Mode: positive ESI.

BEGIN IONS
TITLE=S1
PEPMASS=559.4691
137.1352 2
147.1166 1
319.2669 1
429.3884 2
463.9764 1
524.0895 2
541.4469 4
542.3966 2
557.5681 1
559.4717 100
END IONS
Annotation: Best ion formula, uncertain: C36H63O4+. Elutes at 4.1 min.

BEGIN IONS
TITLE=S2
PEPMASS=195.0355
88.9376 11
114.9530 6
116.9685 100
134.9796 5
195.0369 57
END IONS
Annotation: Reads as inorganic or metal-containing ion. Estimated probability 0.80. Elutes at 4.1 min.

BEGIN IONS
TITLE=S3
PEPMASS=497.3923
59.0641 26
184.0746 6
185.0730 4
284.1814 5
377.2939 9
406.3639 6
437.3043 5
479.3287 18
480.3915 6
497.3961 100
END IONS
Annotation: Best ion formula, uncertain: C28H53N2O5+. Another ion of the same compound would help confirm this. Elutes at 4.1 min.

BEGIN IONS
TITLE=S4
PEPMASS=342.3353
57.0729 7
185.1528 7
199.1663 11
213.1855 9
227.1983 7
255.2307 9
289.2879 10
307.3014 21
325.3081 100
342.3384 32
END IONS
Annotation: Best ion formula, uncertain: C21H44NO2+. This scan alone may not settle the call. Elutes at 4.1 min.

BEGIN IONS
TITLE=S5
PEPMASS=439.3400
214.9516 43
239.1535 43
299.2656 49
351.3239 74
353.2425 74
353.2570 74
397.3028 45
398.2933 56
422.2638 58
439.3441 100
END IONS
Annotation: Best ion formula, uncertain: C26H47O5+. This scan alone may not settle the call. Elutes at 4.1 min.

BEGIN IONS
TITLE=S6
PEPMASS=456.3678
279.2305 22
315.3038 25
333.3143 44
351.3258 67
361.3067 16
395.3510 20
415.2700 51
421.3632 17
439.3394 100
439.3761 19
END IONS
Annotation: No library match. No formula scored well. Elutes at 4.2 min.

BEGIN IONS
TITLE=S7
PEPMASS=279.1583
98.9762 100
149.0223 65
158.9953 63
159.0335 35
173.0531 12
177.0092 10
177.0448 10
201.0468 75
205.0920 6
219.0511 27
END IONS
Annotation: Best ion formula, uncertain: C16H23O4+. Possibly formed in the source. Much of the strong signal is not assigned to this ion. Elutes at 4.2 min.

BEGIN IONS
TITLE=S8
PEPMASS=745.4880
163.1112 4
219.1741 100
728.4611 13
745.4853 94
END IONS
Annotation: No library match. Ranked ion formulas (unconfirmed): C36H73O15+ (score 0.15, explains 100%). Elutes at 4.3 min.

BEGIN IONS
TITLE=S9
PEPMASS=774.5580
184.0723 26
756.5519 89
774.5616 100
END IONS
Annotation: Tentatively the lipid PC 34:2;O (C42H80NO9P, [M+H]+). This scan alone may not settle the call. Estimated probability 0.69. Elutes at 4.5 min.
Peak assignments: 774.5616: precursor; 756.5519: C42H79NO8P+ (H2O lost); 184.0723: C9H12O4+•

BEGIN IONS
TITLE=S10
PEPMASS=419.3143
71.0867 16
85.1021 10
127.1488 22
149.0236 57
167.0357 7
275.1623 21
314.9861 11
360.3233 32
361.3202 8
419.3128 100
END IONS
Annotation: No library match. No formula scored well. Small ions: 127.1488 C9H19+, 85.1021 C6H13+, 71.0867 C5H11+. Elutes at 4.6 min.

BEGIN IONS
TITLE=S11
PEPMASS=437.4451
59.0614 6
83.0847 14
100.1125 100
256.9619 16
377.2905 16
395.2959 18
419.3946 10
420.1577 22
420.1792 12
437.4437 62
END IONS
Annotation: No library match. Ranked ion formulas (unconfirmed): C28H57N2O+ (score 0.35, explains 38%). Small ions: 100.1125 C6H14N+, 83.0847 C6H11+, 59.0614 C2H7N2+. Elutes at 4.7 min.

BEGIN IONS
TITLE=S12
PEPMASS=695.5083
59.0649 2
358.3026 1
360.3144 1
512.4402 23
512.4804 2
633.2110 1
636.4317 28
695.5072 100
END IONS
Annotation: Composition C37H73N2NaO6P+; not identified further. Elutes at 4.7 min.

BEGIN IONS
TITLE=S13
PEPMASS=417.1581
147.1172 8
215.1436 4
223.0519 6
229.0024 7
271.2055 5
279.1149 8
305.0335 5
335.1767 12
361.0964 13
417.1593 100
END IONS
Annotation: Likely CC(C)(C)c1ccc(OP2OCC3(COP(O)OC3)CO2)c(C(C)(C)C)c1 (C19H30O6P2, [M+H]+). Estimated probability 0.79. Elutes at 4.7 min.
Candidates for C19H30O6P2 [M+H]+, with the chance of each: CC(C)(C)c1ccc(OP2OCC3(COP(O)OC3)CO2)c(C(C)(C)C)c1, p=0.79; other, p=0.21
Peak assignments: 417.1593: precursor; 361.0964: C15H23O6P2+ (C4H8 lost); 335.1767: C19H28O3P+ (H3O3P lost); 305.0335: C11H15O6P2+; 279.1149: C15H20O3P+; 229.0024: C5H11O6P2+ (*OP1OCC2(COP(O)OC2)CO1); 223.0519: C11H12O3P+; 215.1436: C15H19O+; 147.1172: C11H15+

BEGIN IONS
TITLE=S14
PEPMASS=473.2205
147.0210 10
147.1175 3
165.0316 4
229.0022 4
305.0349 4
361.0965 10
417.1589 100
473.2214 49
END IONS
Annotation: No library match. Ranked ion formulas (unconfirmed): C23H39O6P2+ (score 0.22, explains 100%). Mass differences fit C4H8 to 417.1589. Elutes at 4.7 min.

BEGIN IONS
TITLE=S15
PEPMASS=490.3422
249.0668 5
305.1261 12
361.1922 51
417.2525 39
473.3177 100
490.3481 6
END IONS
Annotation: Best ion formula, uncertain: C29H49NO3P+. Estimated probability 0.78. Elutes at 4.8 min.
Candidates for C29H45O3P [M+NH4]+, with the chance of each: bis(2,4-ditert-butylphenyl) methyl phosphite, COP(Oc1ccc(C(C)(C)C)cc1C(C)(C)C)Oc1ccc(C(C)(C)C)cc1C(C)(C)C, p=0.30; CC(C)(C)c1ccc(OP(C)(=O)Oc2ccc(C(C)(C)C)cc2C(C)(C)C)c(C(C)(C)C)c1, p=0.11; other, p=0.59
Peak assignments: 490.3481: precursor; 473.3177: C29H46O3P+ (NH3 lost); 361.1922: C21H30O3P+; 249.0668: C13H14O3P+

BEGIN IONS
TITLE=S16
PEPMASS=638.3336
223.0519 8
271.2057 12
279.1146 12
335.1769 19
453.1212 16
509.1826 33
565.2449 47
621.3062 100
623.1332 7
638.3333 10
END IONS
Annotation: Composition C33H54NO7P2+; not identified further. Another ion of the same compound would help confirm this. Elutes at 4.8 min.

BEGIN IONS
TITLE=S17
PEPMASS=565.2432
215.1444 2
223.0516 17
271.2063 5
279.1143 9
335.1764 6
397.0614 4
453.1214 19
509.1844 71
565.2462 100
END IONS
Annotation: Best ion formula, uncertain: C29H43O7P2+. Estimated probability 0.58. Elutes at 4.8 min.
Peak assignments: 565.2462: precursor; 509.1844: C25H35O7P2+ (C4H8 lost); 453.1214: C21H27O7P2+; 397.0614: C17H19O7P2+; 271.2063: C19H27O+

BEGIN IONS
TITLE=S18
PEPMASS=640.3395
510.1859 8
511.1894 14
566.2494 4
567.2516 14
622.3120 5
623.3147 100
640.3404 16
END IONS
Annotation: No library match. Ranked ion formulas (unconfirmed): C35H50N3O6S+ (score 0.17, explains 92%). Mass differences fit NH3 to 623.3147. Elutes at 5.0 min.

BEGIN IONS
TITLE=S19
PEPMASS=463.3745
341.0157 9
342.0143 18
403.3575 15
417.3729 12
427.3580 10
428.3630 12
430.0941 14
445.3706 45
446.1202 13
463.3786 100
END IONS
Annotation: Best ion formula, uncertain: C29H51O4+. This scan alone may not settle the call. Elutes at 5.1 min.

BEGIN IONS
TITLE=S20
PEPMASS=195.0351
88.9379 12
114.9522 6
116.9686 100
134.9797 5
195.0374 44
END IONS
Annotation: Reads as inorganic or metal-containing ion. Estimated probability 0.80. Elutes at 5.1 min.

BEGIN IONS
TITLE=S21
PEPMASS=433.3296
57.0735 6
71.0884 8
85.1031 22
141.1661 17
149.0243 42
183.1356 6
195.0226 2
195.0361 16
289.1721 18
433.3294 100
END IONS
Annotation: Composition C27H45O4+; not identified further. Elutes at 5.2 min.

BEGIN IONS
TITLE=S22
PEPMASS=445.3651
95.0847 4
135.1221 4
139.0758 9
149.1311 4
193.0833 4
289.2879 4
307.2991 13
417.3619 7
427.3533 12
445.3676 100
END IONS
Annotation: Best ion formula, uncertain: C29H49O3+. Elutes at 5.2 min.

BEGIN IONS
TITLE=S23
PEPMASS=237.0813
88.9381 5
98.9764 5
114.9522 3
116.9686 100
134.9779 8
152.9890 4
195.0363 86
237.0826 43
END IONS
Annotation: Reads as calcium adduct ion (CaC8H21O3S+). Estimated probability 0.93. Elutes at 5.2 min.

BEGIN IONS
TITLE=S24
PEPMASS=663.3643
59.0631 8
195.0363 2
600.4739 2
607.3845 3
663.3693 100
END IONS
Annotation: Best ion formula, uncertain: C35H57N2O6P2+. Another ion of the same compound would help confirm this. Elutes at 5.2 min.

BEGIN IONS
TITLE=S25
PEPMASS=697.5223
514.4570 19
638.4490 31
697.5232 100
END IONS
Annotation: Composition C37H75N2NaO6P+; not identified further. Elutes at 5.2 min.

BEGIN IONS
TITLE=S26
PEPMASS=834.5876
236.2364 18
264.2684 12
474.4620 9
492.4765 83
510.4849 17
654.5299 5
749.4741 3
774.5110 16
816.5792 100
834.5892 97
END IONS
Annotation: Composition C44H84NO13+; not identified further. Estimated probability 0.99. Elutes at 5.3 min.
Peak assignments: 834.5892: precursor; 774.5110: C41H74O13+•; 654.5299: C38H72NO7+; 492.4765: C32H62NO2+; 264.2684: C18H34N+; 236.2364: C16H30N+

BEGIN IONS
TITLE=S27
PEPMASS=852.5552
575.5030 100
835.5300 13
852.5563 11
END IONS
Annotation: C43H83NO13P+; most likely C43H79O13P as [M+NH4]+. No structure assigned. Estimated probability 0.97. Elutes at 5.3 min.
Peak assignments: 852.5563: precursor; 835.5300: C43H80O13P+ (NH3 lost); 575.5030: C37H67O4+

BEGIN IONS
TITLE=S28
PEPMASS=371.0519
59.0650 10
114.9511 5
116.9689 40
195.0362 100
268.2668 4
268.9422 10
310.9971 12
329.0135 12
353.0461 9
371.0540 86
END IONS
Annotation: Reads as metal adduct ion. This scan alone may not settle the call. Estimated probability 0.75. Elutes at 5.3 min.

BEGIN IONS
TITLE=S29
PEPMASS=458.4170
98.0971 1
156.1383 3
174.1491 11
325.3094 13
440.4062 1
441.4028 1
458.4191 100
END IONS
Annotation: Best ion formula, uncertain: C27H56NO4+. This scan alone may not settle the call. Estimated probability 0.66. Elutes at 5.3 min.
Peak assignments: 458.4191: precursor; 325.3094: C21H41O2+; 174.1491: C9H20NO2+; 156.1383: C9H18NO+; 98.0971: C6H12N+

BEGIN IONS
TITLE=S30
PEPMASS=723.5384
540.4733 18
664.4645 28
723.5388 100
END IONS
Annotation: Tentatively the lipid SM 34:2;O2 (C39H77N2O6P, [M+Na]+). Estimated probability 0.55. Elutes at 5.4 min.
Peak assignments: 723.5388: precursor; 664.4645: C36H68NNaO6P+ (C3H9N lost)

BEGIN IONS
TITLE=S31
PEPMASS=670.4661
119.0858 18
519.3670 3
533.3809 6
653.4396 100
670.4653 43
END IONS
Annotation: C40H64NO7+; most likely C40H60O7 as [M+NH4]+. No structure assigned. Estimated probability 0.79. Elutes at 5.5 min.
Candidates for C40H60O7 [M+NH4]+, with the chance of each: CCCCCCCCCCCCCCCCCC(=O)OCC(O)C1OC(c2ccc(C)cc2)OC2COC(c3ccc(C)cc3)OC21, p=0.30; CCCCCCCCCCCCCCCCCC(=O)OCC(O)C1OC(c2ccc(C)c(C)c2)OC2COC(c3ccccc3)OC21 (in silico), p=0.03; CCCCCCCCCCCCCCCC(=O)OCC(O)C1OC(c2ccc(CC)cc2)OC2COC(c3ccc(CC)cc3)OC21 (in silico), p=0.03; other, p=0.64
Peak assignments: 670.4653: precursor; 653.4396: C40H61O7+ (NH3 lost); 119.0858: C9H11+

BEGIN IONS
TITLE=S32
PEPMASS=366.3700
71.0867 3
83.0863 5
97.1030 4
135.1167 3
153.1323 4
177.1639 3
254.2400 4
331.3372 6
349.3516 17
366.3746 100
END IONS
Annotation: Best ion formula, uncertain: C24H48NO+. Elutes at 5.5 min.

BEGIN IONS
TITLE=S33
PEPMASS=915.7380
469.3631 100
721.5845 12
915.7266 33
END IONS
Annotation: Best ion formula, uncertain: C58H100NaO6+. Estimated probability 0.86. Elutes at 5.6 min.
Peak assignments: 469.3631: C29H50NaO3+

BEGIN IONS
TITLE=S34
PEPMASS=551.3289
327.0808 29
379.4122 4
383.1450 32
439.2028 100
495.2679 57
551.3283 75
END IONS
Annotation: C34H48O4P+; most likely C34H47O4P as [M+H]+. No structure assigned. This scan alone may not settle the call. Estimated probability 0.83. Elutes at 5.7 min.
Candidates for C34H47O4P [M+H]+, with the chance of each: bis(2,4-ditert-butylphenyl) phenyl phosphate, CC(C)(C)c1ccc(OP(=O)(Oc2ccccc2)Oc2ccc(C(C)(C)C)cc2C(C)(C)C)c(C(C)(C)C)c1, p=0.44; other, p=0.56
Peak assignments: 551.3283: precursor; 495.2679: C30H40O4P+ (C4H8 lost); 439.2028: C26H32O4P+; 327.0808: C18H16O4P+

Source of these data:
Source: Homo sapiens
Study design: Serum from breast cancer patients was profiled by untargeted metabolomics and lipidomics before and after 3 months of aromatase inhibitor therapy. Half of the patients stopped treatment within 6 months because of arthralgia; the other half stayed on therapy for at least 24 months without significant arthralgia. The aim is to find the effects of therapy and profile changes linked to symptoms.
Run details: time: 3 months; material: serum; clinical group: stopped therapy within 6 months due to arthralgia; treatment: aromatase inhibitor therapy; method: positive mode
Study: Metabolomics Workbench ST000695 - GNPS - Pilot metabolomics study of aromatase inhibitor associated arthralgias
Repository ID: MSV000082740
